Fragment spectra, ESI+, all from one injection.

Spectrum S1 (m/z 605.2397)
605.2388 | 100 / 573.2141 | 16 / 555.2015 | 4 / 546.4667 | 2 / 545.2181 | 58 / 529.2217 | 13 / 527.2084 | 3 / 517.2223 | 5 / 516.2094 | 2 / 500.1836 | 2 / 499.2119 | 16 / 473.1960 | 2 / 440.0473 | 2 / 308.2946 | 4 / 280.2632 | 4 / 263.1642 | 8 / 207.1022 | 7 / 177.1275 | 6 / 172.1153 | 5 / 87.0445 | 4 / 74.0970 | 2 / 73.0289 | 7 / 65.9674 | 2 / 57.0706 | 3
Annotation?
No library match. No confident formula. Precursor loses CH4O to 573.2141, C2H4O2 to 545.2181. Fragments with one fitting formula: 87.0445 C4H7O2+, 73.0289 C3H5O2+. Retention 1088 s.

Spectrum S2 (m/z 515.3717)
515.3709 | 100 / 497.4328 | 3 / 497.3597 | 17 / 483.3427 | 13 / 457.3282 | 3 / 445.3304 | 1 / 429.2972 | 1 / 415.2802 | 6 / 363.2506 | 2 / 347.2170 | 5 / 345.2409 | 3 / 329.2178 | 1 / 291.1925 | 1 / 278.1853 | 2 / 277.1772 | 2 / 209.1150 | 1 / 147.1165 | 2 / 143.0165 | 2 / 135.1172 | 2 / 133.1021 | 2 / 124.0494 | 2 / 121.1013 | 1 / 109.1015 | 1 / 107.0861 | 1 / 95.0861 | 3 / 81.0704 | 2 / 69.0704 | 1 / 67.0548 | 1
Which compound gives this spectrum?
C30H52NaO5+; most likely C30H52O5 as [M+Na]+. No structure assigned. Retention 1097 s.
Fragment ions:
  515.3709 precursor
  497.3597 C30H50NaO4+ (loss of H2O)
  457.3282 C27H46NaO4+ (loss of C3H6O)
  445.3304 C28H45O4+ (loss of C2H7NaO)
  429.2972 C25H42NaO4+ (loss of C5H10O)
  363.2506 C20H36NaO4+ (loss of C10H16O)
  345.2409 C20H34NaO3+ (loss of C10H18O2)
  291.1925 C16H28NaO3+
  277.1772 C15H26NaO3+
  209.1150 C10H18NaO3+
  147.1165 C11H15+
  135.1172 C10H15+
  133.1021 C10H13+
  121.1013 C9H13+
  109.1015 C8H13+
  107.0861 C8H11+
  95.0861 C7H11+
  81.0704 C6H9+
  69.0704 C5H9+
  67.0548 C5H7+

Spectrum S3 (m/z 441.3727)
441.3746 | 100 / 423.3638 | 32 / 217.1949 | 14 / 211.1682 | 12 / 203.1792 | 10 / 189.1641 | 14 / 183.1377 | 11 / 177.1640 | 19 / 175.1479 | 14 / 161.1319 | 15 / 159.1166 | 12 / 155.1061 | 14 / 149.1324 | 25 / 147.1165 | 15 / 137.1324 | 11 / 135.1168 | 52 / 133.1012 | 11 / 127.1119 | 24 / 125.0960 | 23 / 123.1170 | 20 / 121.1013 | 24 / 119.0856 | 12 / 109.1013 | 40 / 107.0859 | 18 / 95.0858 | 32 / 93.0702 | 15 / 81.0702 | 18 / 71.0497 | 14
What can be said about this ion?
C30H49O2+; most likely C30H48O2 as [M+H]+. No structure assigned. Likely class: Prenol lipids. Retention 1106 s.
Fragment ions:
  441.3746 precursor
  217.1949 C16H25+
  203.1792 C15H23+
  189.1641 C14H21+
  183.1377 C11H19O2+
  177.1640 C13H21+
  175.1479 C13H19+
  161.1319 C12H17+
  159.1166 C12H15+
  155.1061 C9H15O2+
  149.1324 C11H17+
  147.1165 C11H15+
  137.1324 C10H17+
  135.1168 C10H15+
  133.1012 C10H13+
  127.1119 C8H15O+
  125.0960 C8H13O+
  123.1170 C9H15+
  121.1013 C9H13+
  119.0856 C9H11+
  109.1013 C8H13+
  107.0859 C8H11+
  95.0858 C7H11+
  93.0702 C7H9+
  81.0702 C6H9+
  71.0497 C4H7O+
Candidates, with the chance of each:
  Soyaspongenol C, CC1(C)C=CC2(C)CCC3(C)C(=CCC4C5(C)CCC(O)C(C)(CO)C5CCC43C)C2C1 as [M+H]+: 14%
  soyasapogenol B, CC1(C)CC(O)C2(C)CCC3(C)C(=CCC4C5(C)CCC(O)C(C)(CO)C5CCC43C)C2C1 as [M+H-H2O]+: 8%
  CC1C(=O)CCC2C1(C)CCC1C2(C)CCC2(C)C3CC(C)(CO)CCC3(CO)CCC12C as [M+H-H2O]+: 3%
  something else: 75%

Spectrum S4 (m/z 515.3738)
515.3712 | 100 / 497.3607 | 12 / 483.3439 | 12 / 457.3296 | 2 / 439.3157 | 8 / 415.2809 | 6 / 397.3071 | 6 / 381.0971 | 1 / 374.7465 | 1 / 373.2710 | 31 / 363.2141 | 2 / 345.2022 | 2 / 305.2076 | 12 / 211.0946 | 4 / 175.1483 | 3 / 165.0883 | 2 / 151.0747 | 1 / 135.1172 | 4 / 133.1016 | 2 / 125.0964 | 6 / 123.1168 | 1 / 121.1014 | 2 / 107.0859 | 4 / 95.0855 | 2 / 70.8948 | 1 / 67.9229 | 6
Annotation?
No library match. No confident formula. Fragments with one fitting formula: 135.1172 C10H15+, 133.1016 C10H13+, 125.0964 C8H13O+, 121.1014 C9H13+, 107.0859 C8H11+, 95.0855 C7H11+. Retention 1145 s.

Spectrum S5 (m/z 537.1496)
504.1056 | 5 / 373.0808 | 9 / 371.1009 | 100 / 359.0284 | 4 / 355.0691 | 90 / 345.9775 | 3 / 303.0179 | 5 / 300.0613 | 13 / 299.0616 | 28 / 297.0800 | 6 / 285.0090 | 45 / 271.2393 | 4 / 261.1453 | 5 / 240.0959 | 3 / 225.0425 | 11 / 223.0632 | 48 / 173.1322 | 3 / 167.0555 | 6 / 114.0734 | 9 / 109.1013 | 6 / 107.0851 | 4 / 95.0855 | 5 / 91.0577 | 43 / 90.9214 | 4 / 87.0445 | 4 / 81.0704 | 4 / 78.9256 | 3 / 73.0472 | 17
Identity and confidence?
Likely siloxane background ion. Retention 1156 s.

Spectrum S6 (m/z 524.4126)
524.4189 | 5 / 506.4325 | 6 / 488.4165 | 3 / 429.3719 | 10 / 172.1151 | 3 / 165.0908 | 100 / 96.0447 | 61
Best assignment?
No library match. Tentative formulas, best first: C31H58NO3S+, score 0.49. Fragments with one fitting formula: 96.0447 C5H6NO+. Retention 1165 s.

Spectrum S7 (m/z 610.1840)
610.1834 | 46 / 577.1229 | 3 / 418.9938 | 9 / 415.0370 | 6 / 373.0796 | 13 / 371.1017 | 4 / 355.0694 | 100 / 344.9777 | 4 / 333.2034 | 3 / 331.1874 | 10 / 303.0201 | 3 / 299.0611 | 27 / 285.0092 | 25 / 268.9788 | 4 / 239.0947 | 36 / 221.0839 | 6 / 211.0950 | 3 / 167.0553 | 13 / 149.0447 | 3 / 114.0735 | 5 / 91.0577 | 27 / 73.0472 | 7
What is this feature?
Likely siloxane background ion. Retention 1202 s.

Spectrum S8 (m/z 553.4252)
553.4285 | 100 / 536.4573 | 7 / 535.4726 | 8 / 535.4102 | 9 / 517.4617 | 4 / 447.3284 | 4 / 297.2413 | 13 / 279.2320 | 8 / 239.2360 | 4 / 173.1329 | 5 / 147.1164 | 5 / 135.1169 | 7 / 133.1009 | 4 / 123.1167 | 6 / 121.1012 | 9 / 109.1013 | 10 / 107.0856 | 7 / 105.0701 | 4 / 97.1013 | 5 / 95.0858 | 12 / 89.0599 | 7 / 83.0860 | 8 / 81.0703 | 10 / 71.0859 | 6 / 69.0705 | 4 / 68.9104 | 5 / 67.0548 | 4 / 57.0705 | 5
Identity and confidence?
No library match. No confident formula. Fragments with one fitting formula: 173.1329 C13H17+, 147.1164 C11H15+, 135.1169 C10H15+, 133.1009 C10H13+, 123.1167 C9H15+, 121.1012 C9H13+, 109.1013 C8H13+, 107.0856 C8H11+, 105.0701 C8H9+, 97.1013 C7H13+, 95.0858 C7H11+, 89.0599 C4H9O2+, 83.0860 C6H11+, 81.0703 C6H9+, 71.0859 C5H11+. Retention 1223 s.

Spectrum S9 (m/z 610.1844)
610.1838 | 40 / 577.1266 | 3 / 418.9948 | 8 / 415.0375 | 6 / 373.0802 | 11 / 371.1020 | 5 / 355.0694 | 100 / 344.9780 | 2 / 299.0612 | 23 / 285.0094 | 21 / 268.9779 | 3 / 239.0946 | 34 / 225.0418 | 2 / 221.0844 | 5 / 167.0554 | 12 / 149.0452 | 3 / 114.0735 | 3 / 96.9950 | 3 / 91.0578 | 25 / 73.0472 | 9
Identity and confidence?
Likely siloxane background ion. Retention 1225 s.

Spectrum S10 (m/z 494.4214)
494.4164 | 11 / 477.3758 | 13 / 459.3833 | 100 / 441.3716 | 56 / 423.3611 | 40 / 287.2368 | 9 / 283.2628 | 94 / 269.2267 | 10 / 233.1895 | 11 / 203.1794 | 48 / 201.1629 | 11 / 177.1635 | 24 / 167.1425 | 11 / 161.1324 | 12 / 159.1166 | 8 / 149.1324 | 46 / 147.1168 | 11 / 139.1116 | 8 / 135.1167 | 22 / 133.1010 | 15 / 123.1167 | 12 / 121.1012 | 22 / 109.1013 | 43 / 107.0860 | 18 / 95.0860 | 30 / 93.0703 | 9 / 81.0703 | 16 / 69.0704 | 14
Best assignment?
Tentatively Protopanaxatriol, CC(C)=CCCC(C)(O)C1CCC2(C)C1C(O)CC1C3(C)CCC(O)C(C)(C)C3C(O)CC12C (C30H52O4, [M+NH4]+). Retention 1225 s.
Fragment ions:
  494.4164 precursor
  459.3833 C30H51O3+ (loss of H2O + NH3)
  441.3716 C30H49O2+ (loss of 2 H2O + NH3)
  423.3611 C30H47O+ (loss of H9NO3)
  283.2628 C18H35O2+
  269.2267 C20H29+
  233.1895 C16H25O+
  203.1794 C15H23+
  201.1629 C15H21+
  177.1635 C13H21+
  167.1425 C11H19O+
  161.1324 C12H17+
  159.1166 C12H15+
  149.1324 C11H17+
  147.1168 C11H15+
  139.1116 C9H15O+
  135.1167 C10H15+
  133.1010 C10H13+
  123.1167 C9H15+
  121.1012 C9H13+
  109.1013 C8H13+
  107.0860 C8H11+
  95.0860 C7H11+
  93.0703 C7H9+
  81.0703 C6H9+
  69.0704 C5H9+
Candidates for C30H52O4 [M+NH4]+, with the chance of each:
  Protopanaxatriol, CC(C)=CCCC(C)(O)C1CCC2(C)C1C(O)CC1C3(C)CCC(O)C(C)(C)C3C(O)CC12C: 56%
  MOGROL, CC(CCC(O)C(C)(C)O)C1CCC2(C)C3CC=C4C(CCC(O)C4(C)C)C3(C)C(O)CC12C: 4%
  something else: 40%

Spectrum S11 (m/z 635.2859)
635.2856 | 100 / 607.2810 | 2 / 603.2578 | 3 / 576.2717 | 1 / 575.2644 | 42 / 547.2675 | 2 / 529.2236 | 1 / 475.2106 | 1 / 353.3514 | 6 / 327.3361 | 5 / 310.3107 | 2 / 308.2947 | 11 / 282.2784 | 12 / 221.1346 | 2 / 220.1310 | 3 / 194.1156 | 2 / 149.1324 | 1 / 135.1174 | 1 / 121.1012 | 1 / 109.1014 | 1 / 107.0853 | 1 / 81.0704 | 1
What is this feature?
Best ion formula, uncertain: C37H39N4O6+. Retention 1233 s.
Fragment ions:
  635.2856 precursor
  575.2644 C35H35N4O4+ (loss of C2H4O2)
Candidates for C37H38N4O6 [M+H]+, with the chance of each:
  C=Cc1c(C)c2cc3[nH]c(cc4nc(c(CC(=O)OC)c5nc(cc1[nH]2)C(C)=C5C(=O)OC)C(CCC(=O)OC)=C4C)c(C)c3C=C: 23%
  C=CC1=C(C)c2cc3[nH]c(cc4nc(cc5[nH]c(cc1n2)c(C)c5C(CC(=O)OC)OC(C)=O)C(CCC(=O)O)=C4C)c(C)c3C=C (in silico): 4%
  something else: 73%

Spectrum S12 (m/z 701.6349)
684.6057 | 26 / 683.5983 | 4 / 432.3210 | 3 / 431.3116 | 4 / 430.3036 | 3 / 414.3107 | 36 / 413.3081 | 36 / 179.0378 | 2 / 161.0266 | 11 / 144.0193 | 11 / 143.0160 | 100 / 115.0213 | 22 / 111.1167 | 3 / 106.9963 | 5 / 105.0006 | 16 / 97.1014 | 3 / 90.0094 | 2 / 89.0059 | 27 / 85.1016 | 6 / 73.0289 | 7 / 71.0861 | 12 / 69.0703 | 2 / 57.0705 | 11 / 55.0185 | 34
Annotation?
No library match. No confident formula. Fragments with one fitting formula: 85.1016 C6H13+, 73.0289 C3H5O2+. Retention 1283 s.

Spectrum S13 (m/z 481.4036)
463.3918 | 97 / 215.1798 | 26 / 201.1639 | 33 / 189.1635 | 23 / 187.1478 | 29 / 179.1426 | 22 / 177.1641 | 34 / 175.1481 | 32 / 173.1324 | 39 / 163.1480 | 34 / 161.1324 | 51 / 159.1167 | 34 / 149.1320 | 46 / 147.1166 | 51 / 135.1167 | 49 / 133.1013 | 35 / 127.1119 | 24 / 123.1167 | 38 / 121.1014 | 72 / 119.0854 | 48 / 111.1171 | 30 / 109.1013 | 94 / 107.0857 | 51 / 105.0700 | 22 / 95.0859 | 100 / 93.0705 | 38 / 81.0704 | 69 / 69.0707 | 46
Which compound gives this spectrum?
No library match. No confident formula. Fragments with one fitting formula: 173.1324 C13H17+, 163.1480 C12H19+, 161.1324 C12H17+, 159.1167 C12H15+, 149.1320 C11H17+, 147.1166 C11H15+, 135.1167 C10H15+, 133.1013 C10H13+, 127.1119 C8H15O+, 123.1167 C9H15+, 121.1014 C9H13+, 119.0854 C9H11+, 111.1171 C8H15+, 109.1013 C8H13+, 107.0857 C8H11+, 105.0700 C8H9+, 95.0859 C7H11+, 81.0704 C6H9+. Retention 1300 s.

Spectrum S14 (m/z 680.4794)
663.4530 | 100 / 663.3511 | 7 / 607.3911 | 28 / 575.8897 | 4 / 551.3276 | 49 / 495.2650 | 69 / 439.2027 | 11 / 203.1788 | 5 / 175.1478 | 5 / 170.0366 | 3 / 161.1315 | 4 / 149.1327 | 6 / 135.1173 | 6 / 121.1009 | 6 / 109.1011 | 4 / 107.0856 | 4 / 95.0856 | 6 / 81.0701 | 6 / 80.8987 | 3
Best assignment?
Likely Tris(2,4-di-tert-butylphenyl)phosphate, CC(C)(C)c1ccc(OP(=O)(Oc2ccc(C(C)(C)C)cc2C(C)(C)C)Oc2ccc(C(C)(C)C)cc2C(C)(C)C)c(C(C)(C)C)c1 (C42H63O4P, [M+NH4]+). Likely class: Organic phosphoric acids and derivatives. Retention 1301 s.
Fragment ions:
  663.4530 C42H64O4P+ (loss of NH3)
  607.3911 C38H56O4P+ (loss of C4H11N)
  551.3276 C34H48O4P+ (loss of C8H19N)
  495.2650 C30H40O4P+ (loss of C12H27N)
  439.2027 C26H32O4P+
  203.1788 C15H23+
  175.1478 C13H19+
  149.1327 C11H17+
  135.1173 C10H15+
  121.1009 C9H13+
  109.1011 C8H13+
  107.0856 C8H11+
  95.0856 C7H11+
  81.0701 C6H9+
Candidates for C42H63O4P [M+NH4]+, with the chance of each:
  Tris(2,4-di-tert-butylphenyl)phosphate, CC(C)(C)c1ccc(OP(=O)(Oc2ccc(C(C)(C)C)cc2C(C)(C)C)Oc2ccc(C(C)(C)C)cc2C(C)(C)C)c(C(C)(C)C)c1: 71%
  tris(3,5-ditert-butylphenyl) phosphate, CC(C)(C)c1cc(OP(=O)(Oc2cc(C(C)(C)C)cc(C(C)(C)C)c2)Oc2cc(C(C)(C)C)cc(C(C)(C)C)c2)cc(C(C)(C)C)c1: 4%
  something else: 25%

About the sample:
Sample origin: Solanum
Mass spectrometer: Q Exactive Plus
Preparation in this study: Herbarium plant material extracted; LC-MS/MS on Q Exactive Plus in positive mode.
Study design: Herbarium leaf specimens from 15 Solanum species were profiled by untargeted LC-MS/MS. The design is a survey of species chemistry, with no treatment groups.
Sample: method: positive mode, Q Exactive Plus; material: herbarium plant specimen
Data set: RFA Herbarium Solanum samples 2018
Accession: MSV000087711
